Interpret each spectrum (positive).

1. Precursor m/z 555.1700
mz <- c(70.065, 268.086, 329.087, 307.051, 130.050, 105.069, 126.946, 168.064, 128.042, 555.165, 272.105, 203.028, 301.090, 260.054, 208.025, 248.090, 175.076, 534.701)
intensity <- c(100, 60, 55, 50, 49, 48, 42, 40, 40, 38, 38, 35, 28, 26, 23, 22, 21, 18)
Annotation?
Low-mass fragments fit 130.050 C5H8NO3+, 105.069 C8H9+, 70.065 C4H8N+. Possible markers: 70.065 (proline immonium). Eluted at 1.3 min.

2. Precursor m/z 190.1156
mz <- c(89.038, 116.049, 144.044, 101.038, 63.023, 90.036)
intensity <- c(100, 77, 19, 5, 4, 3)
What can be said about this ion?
Not annotated. Eluted at 1.2 min.

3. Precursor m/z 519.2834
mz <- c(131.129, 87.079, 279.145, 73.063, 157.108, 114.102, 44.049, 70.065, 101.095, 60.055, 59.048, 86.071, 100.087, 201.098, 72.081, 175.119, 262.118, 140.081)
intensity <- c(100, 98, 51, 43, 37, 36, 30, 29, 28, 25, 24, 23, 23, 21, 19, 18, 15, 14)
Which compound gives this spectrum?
Low-mass fragments fit 131.129 C5H15N4+, 72.081 C4H10N+, 70.065 C4H8N+, 44.049 C2H6N+. Possible markers: 70.065 (proline immonium). Eluted at 1.5 min.

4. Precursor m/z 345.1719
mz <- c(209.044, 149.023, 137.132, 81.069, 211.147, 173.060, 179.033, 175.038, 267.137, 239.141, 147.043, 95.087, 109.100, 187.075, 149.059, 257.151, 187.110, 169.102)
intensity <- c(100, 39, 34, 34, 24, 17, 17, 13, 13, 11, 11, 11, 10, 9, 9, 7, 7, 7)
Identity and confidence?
Likely formula C20H24O5 ([M+H]+, ion C20H25O5+). A better scan would help confirm this. Confidence 0.72. Eluted at 3.1 min.
Assigned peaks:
  267.137 C18H19O2+ loss of C2H6O3
  239.141 C17H19O+
  211.147 C16H19+
  209.044 C10H9O5+
  187.110 C13H15O+
  187.075 C12H11O2+
  179.033 C9H7O4+
  175.038 C10H7O3+
  173.060 C11H9O2+
  169.102 C13H13+
  149.059 C9H9O2+
  149.023 C8H5O3+
  147.043 C9H7O2+
  137.132 C10H17+
  109.100 C8H13+
  81.069 C6H9+
Chance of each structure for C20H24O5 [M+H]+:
  COc1c(OCC=C(C)CCC=C(C)C)c(=O)oc2c(O)cccc12 (14%)
  COc1c(OCC=C(C)CCC=C(C)C)c(=O)oc2cccc(O)c12 (13%)
  COc1c(OCC=C(C)CCC=C(C)C)c(=O)oc2cc(O)ccc12 (9%)
  none of these (64%)

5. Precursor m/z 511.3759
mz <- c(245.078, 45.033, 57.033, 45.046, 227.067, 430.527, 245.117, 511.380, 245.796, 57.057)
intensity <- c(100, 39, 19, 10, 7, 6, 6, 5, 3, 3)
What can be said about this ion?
Low-mass fragments fit 57.033 C3H5O+, 45.033 C2H5O+. Eluted at 6.3 min.

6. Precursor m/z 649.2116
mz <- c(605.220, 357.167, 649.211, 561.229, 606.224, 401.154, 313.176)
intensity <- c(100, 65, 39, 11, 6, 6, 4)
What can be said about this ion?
Best ion formula, uncertain: C29H38NaO15+. This ion alone may not settle the call. Confidence 0.75. Eluted at 1.5 min.
Assigned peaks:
  649.211 precursor
  605.220 C28H38NaO13+ loss of CO2
  401.154 C20H26NaO7+

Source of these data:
Source: Thapsia garganica
Preparation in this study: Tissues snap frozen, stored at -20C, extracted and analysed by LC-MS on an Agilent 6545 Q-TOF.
Study: Thapsia Chemical Defense
